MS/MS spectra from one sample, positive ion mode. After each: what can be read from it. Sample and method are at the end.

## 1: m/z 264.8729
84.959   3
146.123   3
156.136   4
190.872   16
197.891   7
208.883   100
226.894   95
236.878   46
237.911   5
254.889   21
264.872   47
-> Reads as inorganic or metal-containing ion. Confidence 0.80. Retention time: 1.1 min.

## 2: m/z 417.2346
70.065   7 <C4H8N+>
82.923   5
86.097   100 <C5H12N+>
143.118   13 <C7H15N2O+>
171.113   10 <C8H15N2O2+>
225.925   6
247.131   11
251.896   5
-> Best ion formula, uncertain: C18H33N4O7+. Confidence 0.65. Retention time: 2.5 min.

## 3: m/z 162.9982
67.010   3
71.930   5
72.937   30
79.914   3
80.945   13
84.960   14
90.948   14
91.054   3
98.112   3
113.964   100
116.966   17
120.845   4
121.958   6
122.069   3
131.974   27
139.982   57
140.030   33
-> Reads as inorganic or metal-containing ion. Confidence 0.80. Retention time: 3.9 min.

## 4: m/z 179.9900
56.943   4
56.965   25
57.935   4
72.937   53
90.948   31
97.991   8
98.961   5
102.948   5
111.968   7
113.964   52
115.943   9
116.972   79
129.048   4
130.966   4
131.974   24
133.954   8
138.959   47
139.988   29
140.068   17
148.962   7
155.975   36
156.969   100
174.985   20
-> Reads as inorganic or metal-containing ion. Confidence 0.80. Retention time: 4.1 min.

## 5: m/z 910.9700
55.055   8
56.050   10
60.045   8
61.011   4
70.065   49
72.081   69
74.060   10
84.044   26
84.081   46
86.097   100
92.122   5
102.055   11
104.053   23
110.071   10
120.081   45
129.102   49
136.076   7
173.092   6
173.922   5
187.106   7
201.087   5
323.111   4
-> Formula: undetermined. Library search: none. Retention time: 4.3 min.

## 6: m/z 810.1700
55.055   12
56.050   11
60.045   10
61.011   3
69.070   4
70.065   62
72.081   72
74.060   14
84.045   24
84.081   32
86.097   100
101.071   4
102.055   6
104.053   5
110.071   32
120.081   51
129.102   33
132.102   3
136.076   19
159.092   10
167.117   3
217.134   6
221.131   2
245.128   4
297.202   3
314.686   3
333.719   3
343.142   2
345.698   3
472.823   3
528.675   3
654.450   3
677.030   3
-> Formula: undetermined. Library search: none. Retention time: 4.6 min.

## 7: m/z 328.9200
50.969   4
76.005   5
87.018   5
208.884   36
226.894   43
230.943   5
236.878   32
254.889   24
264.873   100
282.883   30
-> Reads as inorganic or metal-containing ion. Confidence 0.80. Retention time: 4.9 min.

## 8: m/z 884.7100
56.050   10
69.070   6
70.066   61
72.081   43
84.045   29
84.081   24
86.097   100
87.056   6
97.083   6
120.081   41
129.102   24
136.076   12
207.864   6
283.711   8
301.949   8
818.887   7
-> Formula: undetermined. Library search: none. Retention time: 5.0 min.

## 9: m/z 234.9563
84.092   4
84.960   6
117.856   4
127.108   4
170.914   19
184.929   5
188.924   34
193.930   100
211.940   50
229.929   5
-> Reads as inorganic or metal-containing ion. Confidence 0.80. Retention time: 5.4 min.

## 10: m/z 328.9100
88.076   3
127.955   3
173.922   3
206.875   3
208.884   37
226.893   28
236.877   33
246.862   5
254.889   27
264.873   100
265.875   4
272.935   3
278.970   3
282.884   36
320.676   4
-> Reads as inorganic or metal-containing ion. Confidence 0.80. Retention time: 5.4 min.

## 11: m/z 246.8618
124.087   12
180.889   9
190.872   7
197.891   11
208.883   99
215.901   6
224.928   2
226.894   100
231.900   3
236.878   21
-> Reads as inorganic or metal-containing ion. Confidence 0.80. Retention time: 7.1 min.

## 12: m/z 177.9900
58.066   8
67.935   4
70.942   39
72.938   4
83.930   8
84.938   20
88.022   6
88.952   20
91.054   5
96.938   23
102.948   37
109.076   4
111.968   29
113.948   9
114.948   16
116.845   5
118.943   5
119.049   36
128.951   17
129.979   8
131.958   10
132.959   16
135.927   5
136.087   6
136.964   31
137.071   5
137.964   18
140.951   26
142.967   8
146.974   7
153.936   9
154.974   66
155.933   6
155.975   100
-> Reads as inorganic or metal-containing ion. Confidence 0.80. Retention time: 7.6 min.

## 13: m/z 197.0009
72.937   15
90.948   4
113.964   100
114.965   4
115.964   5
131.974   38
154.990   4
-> Reads as inorganic or metal-containing ion. Confidence 0.80. Retention time: 7.8 min.

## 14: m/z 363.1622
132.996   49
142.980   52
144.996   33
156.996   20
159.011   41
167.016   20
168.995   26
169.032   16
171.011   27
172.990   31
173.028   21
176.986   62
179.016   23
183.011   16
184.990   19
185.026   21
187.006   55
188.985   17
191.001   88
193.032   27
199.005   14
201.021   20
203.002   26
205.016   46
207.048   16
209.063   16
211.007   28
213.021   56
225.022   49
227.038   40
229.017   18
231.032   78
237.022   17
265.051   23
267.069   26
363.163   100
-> Candidate ion formulas, none certain: C20H25ClFN2O+ (75% of fragment height). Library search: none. Retention time: 7.8 min.

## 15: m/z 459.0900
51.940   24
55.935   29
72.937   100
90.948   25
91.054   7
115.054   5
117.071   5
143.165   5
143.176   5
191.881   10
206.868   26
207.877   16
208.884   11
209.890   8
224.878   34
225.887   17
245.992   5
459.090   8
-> Reads as inorganic or metal-containing ion. Confidence 0.80. Retention time: 7.8 min.

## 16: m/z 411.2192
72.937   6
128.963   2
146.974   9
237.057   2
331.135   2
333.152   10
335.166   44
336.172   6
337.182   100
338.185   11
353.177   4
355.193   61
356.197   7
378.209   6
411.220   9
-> Candidate ion formulas, none certain: C23H28FN4O2+ (71% of fragment height). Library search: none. Retention time: 7.9 min.

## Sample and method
Source: Mus musculus
Acquired on: Q Exactive
Preparation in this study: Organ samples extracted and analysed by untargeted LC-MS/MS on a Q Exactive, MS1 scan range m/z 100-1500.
Sex: female
Material: brain
Study: ABX 3D Mouse Plates 22-28
